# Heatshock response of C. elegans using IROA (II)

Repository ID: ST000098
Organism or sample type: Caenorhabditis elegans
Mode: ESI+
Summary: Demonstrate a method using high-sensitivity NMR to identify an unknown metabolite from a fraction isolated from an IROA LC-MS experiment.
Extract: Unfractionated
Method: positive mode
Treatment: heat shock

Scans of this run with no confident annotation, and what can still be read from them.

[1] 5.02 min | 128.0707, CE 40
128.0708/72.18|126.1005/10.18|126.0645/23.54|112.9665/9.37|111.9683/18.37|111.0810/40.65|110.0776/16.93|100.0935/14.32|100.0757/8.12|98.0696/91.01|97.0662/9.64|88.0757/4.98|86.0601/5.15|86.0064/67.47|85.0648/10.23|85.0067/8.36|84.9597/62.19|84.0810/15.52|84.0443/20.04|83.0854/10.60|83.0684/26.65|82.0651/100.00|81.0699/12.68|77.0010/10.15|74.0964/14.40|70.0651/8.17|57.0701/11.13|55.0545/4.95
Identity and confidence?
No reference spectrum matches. No formula scored well. Precursor loses CH2O2 to 82.0651. By mass alone: 100.0757 C5H10NO+, 85.0648 C5H9O+, 84.0810 C5H10N+, 84.0443 C4H6NO+, 82.0651 C5H8N+, 81.0699 C6H9+, 70.0651 C4H8N+, 57.0701 C4H9+. The spectrum may be mixed.

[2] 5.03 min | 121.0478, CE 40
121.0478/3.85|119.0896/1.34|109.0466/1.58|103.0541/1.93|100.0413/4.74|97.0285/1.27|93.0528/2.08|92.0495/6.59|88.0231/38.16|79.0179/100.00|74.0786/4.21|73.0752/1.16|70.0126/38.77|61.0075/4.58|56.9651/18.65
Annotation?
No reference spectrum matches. No formula scored well. The spectrum may be mixed.

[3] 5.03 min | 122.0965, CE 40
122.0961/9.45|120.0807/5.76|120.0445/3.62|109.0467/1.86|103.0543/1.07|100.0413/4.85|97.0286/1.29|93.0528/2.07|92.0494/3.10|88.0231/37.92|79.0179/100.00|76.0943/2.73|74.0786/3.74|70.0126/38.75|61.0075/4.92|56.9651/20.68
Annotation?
Best ion formula, uncertain: C8H12N+. This spectrum alone may not be enough to confirm it. Much of the strong signal is not assigned to this ion. The spectrum may be mixed.

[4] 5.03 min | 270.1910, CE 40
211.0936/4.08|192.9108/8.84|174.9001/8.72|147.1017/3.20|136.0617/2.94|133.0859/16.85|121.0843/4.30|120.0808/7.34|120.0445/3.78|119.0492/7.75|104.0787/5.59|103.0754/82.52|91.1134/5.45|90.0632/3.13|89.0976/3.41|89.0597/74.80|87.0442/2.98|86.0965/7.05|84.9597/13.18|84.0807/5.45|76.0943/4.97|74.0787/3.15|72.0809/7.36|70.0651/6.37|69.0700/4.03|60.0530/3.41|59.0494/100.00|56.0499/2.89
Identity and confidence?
Likely 2,5,8,11,14-Pentaoxahexadecan-16-ol, COCCOCCOCCOCCOCCO (C11H24O6, [M+NH4]+).
Chance of each structure for C11H24O6 [M+NH4]+: 2,5,8,11,14-Pentaoxahexadecan-16-ol, COCCOCCOCCOCCOCCO (0.86); not listed (0.14)

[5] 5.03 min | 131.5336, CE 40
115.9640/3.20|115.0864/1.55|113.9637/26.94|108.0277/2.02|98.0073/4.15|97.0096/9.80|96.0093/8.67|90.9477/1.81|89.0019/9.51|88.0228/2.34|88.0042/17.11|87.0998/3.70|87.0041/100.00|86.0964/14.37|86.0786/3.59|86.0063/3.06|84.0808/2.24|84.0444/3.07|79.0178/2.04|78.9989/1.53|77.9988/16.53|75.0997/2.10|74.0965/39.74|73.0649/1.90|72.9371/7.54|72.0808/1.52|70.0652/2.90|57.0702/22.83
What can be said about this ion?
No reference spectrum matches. No formula scored well. The spectrum may be mixed.

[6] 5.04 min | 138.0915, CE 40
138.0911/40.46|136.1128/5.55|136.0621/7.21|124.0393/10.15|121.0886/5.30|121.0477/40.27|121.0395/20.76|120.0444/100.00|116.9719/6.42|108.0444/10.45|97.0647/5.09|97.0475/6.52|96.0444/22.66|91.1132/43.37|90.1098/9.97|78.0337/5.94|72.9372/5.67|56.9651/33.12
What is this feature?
The ion is C8H12NO+. Another ion of the same compound would help confirm this. The spectrum may be mixed.

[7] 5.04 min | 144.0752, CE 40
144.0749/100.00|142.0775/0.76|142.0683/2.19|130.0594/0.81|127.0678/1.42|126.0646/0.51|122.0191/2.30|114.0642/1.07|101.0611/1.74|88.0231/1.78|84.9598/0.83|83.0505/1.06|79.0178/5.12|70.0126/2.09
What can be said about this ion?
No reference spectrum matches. No formula scored well. Precursor loses CH2O to 114.0642.

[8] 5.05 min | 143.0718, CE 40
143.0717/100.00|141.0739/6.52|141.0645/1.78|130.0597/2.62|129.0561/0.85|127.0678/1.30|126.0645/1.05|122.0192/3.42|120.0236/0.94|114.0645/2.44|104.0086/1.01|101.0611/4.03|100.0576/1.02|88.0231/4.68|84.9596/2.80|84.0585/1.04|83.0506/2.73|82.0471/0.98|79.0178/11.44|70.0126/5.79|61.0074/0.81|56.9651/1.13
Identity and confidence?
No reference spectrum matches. No formula scored well. Precursor loses C2H2O to 101.0611, C2H4O2 to 83.0506.

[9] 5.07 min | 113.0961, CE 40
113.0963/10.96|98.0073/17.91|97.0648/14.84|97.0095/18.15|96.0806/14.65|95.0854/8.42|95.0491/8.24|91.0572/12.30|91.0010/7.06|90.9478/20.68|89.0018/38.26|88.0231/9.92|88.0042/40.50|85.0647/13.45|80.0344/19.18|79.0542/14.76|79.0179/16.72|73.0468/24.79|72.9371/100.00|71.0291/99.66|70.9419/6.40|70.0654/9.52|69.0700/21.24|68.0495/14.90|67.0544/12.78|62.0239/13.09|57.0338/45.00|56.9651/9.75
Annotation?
Ion C7H13O+, likely [M+H]+ of C7H12O; structure open. Much of the strong signal is not assigned to this ion.

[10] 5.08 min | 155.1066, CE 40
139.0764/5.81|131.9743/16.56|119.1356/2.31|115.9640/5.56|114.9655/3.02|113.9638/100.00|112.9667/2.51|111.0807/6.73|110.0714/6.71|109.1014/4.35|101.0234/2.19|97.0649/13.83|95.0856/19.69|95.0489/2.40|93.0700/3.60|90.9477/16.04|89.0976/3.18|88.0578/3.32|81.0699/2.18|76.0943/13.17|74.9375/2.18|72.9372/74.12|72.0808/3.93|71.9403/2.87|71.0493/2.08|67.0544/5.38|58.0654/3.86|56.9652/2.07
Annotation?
Ion C9H15O2+, likely [M+H]+ of C9H14O2; structure open. Much of the strong signal is not assigned to this ion. The spectrum may be mixed.

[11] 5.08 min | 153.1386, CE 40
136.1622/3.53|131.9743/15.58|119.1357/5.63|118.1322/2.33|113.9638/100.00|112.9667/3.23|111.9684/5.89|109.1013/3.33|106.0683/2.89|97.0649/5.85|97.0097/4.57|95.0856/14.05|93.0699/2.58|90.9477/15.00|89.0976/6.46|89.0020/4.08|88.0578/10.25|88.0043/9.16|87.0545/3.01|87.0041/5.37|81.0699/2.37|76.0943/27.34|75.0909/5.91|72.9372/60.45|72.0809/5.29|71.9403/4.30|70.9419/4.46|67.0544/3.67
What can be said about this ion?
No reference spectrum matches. No formula scored well. By mass alone: 95.0856 C7H11+, 72.0809 C4H10N+. The spectrum may be mixed.

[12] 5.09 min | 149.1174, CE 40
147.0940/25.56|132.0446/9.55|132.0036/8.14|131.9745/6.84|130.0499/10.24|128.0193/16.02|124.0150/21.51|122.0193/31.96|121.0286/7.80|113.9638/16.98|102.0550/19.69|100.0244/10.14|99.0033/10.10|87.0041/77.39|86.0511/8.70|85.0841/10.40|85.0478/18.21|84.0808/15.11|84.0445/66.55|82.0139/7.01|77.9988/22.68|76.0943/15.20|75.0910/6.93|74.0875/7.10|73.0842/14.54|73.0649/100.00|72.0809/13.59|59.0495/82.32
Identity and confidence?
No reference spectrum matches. No formula scored well. By mass alone: 84.0808 C5H10N+, 73.0649 C4H9O+, 72.0809 C4H10N+, 59.0495 C3H7O+.

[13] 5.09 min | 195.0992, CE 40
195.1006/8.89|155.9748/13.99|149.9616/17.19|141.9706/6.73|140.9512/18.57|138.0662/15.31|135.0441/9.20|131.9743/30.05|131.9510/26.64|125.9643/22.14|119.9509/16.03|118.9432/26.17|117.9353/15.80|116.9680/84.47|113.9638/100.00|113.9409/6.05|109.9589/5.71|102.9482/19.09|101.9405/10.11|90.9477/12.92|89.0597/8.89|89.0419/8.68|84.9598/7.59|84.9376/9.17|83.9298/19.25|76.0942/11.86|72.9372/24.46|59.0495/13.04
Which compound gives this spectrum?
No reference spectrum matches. No formula scored well. By mass alone: 138.0662 C6H8N3O+, 89.0597 C4H9O2+, 59.0495 C3H7O+. The spectrum may be mixed.

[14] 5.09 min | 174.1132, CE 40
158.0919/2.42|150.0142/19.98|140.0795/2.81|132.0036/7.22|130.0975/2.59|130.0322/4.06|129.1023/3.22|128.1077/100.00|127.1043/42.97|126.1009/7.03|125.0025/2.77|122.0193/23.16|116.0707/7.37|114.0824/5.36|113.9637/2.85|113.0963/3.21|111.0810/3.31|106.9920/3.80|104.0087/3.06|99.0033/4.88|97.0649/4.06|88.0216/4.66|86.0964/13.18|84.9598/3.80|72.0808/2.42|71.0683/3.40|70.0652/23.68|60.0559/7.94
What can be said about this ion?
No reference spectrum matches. No formula scored well. Precursor loses CH2O2 to 128.1077. By mass alone: 116.0707 C5H10NO2+, 86.0964 C5H12N+, 70.0652 C4H8N+.

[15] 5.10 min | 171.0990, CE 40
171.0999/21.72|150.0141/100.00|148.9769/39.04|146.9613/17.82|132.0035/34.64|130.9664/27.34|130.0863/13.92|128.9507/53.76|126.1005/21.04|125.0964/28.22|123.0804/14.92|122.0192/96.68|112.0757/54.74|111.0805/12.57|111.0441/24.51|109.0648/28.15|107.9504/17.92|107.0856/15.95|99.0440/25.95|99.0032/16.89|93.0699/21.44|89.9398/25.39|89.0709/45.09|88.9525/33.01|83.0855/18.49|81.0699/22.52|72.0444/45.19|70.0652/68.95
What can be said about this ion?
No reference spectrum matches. No formula scored well. By mass alone: 130.0863 C6H12NO2+, 112.0757 C6H10NO+, 111.0441 C6H7O2+, 99.0440 C5H7O2+. The spectrum may be mixed.
